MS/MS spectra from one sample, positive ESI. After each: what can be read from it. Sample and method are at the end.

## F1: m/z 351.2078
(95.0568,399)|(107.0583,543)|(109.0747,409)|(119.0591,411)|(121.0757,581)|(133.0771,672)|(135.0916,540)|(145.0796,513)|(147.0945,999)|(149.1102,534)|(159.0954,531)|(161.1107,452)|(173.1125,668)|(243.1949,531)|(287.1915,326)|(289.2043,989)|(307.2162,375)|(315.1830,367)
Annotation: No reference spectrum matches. Formula: undetermined. Precursor loses CO2 to 307.2162, CH2O2 + H2O to 287.1915. Small ions: 135.0916 C8H11N2+, 121.0757 C7H9N2+. RT 3.7 min.

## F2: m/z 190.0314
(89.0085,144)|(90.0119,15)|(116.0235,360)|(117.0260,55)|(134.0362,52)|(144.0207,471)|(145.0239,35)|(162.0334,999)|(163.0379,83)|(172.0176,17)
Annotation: Likely calcium adduct ion: CaC6H13NOCl+. (p = 0.62). RT 1.5 min.

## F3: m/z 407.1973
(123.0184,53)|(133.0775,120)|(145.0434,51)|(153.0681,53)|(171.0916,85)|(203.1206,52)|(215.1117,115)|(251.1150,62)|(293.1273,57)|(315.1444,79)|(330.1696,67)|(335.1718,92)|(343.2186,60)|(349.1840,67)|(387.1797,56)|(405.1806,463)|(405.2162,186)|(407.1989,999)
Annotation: Ion formula probably C24H27N2O4+. Another ion of the same compound would help confirm this. RT 3.5 min.

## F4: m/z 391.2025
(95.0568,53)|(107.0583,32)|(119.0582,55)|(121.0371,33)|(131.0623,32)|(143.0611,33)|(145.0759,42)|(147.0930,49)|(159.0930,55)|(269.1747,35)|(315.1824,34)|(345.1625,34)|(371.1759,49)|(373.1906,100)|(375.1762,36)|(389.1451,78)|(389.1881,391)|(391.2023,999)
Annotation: Ion C24H27N2O3+, likely [M+H]+ of C24H26N2O3; structure open. RT 3.4 min.

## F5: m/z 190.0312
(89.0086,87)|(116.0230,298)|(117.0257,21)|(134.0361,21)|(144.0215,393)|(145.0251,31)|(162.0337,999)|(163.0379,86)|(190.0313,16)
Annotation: Likely calcium adduct ion: CaC6H13NOCl+. (p = 0.62). RT 1.5 min.

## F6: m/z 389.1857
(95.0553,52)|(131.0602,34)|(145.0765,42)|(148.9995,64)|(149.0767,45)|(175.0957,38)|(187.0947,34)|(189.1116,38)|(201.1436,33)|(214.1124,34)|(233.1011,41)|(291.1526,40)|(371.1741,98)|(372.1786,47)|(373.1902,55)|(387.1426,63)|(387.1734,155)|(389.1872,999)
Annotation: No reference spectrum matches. Formula: undetermined. Precursor loses H2O to 371.1741. Small ions: 145.0765 C9H9N2+, 131.0602 C8H7N2+. RT 3.5 min.

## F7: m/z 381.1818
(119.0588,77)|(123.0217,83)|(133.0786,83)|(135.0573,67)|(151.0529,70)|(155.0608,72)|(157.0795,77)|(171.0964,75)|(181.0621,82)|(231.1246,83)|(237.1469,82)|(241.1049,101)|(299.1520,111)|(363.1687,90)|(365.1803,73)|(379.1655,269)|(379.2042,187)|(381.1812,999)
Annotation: Ion C22H25N2O4+, likely [M+H]+ of C22H24N2O4; structure open. RT 3.0 min.

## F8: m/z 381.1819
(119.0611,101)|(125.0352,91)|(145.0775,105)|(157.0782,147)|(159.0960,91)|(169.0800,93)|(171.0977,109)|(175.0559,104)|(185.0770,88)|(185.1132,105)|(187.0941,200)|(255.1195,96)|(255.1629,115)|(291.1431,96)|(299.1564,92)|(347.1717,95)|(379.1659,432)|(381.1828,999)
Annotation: Ion C22H25N2O4+, likely [M+H]+ of C22H24N2O4; structure open. RT 3.0 min.

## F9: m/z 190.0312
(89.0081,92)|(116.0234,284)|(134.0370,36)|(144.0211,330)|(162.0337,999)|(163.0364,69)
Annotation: Likely calcium adduct ion: CaC6H13NOCl+. (p = 0.62). RT 1.4 min.

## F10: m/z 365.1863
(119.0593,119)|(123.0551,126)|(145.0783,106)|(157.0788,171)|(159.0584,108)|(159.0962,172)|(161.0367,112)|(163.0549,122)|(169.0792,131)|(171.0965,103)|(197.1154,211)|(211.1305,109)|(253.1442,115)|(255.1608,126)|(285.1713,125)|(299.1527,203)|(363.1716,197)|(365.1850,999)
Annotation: Ion formula probably C22H25N2O3+. RT 3.3 min.

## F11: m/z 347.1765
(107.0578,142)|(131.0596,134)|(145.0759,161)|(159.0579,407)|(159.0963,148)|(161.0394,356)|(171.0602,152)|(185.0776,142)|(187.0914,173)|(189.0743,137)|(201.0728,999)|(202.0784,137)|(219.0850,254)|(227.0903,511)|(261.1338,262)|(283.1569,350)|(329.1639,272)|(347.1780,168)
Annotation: Ion formula probably C22H23N2O2+. Another ion of the same compound would help confirm this. Some main peaks are unassigned, so the spectrum may be mixed. RT 3.6 min.

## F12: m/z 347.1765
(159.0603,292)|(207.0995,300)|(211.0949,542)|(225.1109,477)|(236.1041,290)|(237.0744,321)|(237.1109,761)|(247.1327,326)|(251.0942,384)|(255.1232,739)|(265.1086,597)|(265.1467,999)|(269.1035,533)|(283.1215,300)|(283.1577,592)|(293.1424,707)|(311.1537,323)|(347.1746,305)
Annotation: Ion formula probably C22H23N2O2+. Another ion of the same compound would help confirm this. Some main peaks are unassigned, so the spectrum may be mixed. RT 3.3 min.

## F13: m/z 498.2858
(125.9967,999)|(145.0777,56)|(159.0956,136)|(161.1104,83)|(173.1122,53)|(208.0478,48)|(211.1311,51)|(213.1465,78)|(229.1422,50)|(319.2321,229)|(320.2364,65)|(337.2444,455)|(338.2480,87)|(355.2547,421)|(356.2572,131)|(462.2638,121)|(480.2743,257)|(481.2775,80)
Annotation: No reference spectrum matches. Formula: undetermined. Precursor loses H2O to 480.2743, 2 H2O to 462.2638. RT 3.7 min.

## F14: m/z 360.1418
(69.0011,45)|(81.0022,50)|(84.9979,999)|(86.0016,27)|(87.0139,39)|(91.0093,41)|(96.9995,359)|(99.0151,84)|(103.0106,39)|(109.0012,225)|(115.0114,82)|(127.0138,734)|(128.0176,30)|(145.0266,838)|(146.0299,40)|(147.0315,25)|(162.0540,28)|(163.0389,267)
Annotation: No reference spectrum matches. Formula candidates: C15H26N3O3S2+ 0.10. RT 0.2 min.

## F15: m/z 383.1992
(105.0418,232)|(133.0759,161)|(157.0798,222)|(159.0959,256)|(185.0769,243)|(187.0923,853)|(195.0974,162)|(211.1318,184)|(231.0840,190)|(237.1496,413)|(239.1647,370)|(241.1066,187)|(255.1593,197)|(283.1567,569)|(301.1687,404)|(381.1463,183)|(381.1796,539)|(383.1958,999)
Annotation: Ion formula probably C22H27N2O4+. RT 2.8 min.

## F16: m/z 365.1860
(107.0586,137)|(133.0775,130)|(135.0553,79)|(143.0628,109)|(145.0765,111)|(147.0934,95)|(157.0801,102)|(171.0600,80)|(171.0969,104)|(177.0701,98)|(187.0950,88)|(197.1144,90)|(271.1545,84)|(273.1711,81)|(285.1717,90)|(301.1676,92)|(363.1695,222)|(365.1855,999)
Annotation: Ion formula probably C22H25N2O3+. This scan alone may not settle the call. RT 3.3 min.

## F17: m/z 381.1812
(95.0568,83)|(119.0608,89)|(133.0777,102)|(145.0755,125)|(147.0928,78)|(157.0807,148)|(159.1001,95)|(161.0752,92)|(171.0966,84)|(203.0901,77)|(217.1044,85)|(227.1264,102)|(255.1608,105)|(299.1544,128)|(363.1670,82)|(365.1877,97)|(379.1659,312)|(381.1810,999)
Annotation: Ion formula probably C22H25N2O4+. RT 3.0 min.

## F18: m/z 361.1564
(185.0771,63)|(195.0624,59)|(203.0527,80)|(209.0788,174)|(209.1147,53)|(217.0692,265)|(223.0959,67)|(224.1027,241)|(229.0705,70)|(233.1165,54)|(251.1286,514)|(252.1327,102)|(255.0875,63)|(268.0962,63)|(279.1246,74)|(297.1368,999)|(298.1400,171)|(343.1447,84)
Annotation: Ion C19H22FN2O4+, likely [M+H]+ of C19H21FN2O4; structure open. This scan alone may not settle the call. (p = 0.80). RT 3.3 min.
Fragment ions: 223.0959 = C12H15O4+ (loss of C7H7FN2); 233.1165 = C14H17O3+ (loss of C5H5FN2O); 251.1286 = C14H19O4+ (loss of C5H3FN2); 268.0962 = C16H14NO3+ (loss of C3H8FNO); 343.1447 = C19H20FN2O3+ (loss of H2O)
Ranked candidates for C19H21FN2O4 [M+H]+: nadifloxacin, CC1CCc2c(N3CCC(O)CC3)c(F)cc3c(=O)c(C(=O)O)cn1c23 25%; CC1C(=O)Cc2c(N3CCC(O)CC3)c(F)cc3c2N1C=CC3C(=O)O 5%; other 70%

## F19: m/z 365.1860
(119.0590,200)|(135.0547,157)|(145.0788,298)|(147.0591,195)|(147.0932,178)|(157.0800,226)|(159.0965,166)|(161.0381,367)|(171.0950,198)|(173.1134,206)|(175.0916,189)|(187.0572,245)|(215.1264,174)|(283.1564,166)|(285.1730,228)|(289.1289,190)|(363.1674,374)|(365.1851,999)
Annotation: Ion formula probably C22H25N2O3+. This scan alone may not settle the call. RT 3.4 min.

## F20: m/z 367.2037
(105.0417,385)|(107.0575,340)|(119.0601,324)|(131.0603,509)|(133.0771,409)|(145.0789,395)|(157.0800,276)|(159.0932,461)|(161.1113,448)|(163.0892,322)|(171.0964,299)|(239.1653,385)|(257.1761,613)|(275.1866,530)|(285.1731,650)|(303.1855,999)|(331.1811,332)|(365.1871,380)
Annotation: Ion formula probably C22H27N2O3+. RT 3.5 min.

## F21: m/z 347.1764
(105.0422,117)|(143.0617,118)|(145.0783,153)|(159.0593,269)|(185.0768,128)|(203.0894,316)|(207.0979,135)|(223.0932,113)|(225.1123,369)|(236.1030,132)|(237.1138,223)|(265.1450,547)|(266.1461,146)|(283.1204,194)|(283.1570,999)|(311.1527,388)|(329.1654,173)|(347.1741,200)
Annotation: Ion formula probably C22H23N2O2+. Another ion of the same compound would help confirm this. RT 3.2 min.

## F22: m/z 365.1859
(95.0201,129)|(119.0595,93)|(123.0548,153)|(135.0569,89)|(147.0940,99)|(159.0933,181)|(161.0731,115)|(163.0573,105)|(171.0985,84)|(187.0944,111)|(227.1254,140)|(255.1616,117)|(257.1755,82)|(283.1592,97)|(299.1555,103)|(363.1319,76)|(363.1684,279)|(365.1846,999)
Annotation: Ion formula probably C22H25N2O3+. This scan alone may not settle the call. RT 3.2 min.

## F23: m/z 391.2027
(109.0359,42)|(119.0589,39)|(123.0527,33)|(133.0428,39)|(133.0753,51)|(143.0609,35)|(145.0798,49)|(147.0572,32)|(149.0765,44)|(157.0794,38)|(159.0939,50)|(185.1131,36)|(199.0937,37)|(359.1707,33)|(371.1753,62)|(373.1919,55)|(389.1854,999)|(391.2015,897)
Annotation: Ion formula probably C24H27N2O3+. RT 3.5 min.

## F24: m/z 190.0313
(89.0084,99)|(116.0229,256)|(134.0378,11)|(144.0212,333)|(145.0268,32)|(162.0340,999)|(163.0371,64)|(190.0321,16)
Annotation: Likely calcium adduct ion: CaC6H13NOCl+. (p = 0.62). RT 1.5 min.

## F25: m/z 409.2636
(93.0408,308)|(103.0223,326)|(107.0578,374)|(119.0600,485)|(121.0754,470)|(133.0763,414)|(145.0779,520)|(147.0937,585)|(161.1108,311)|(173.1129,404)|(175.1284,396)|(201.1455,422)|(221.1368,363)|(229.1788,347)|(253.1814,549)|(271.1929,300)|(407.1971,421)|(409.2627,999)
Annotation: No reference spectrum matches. Formula: undetermined. Small ions: 133.0763 C8H9N2+, 119.0600 C7H7N2+. RT 3.6 min.

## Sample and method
Species: Trachymyrmex septentrionalis and its fungal garden
Instrument: impact HD
Sample: latitude and longitude as deposited: 39.78 N, 74.63 W; extract: dichloromethane:methanol 2:1; material: fungus garden; chamber: top
Dataset: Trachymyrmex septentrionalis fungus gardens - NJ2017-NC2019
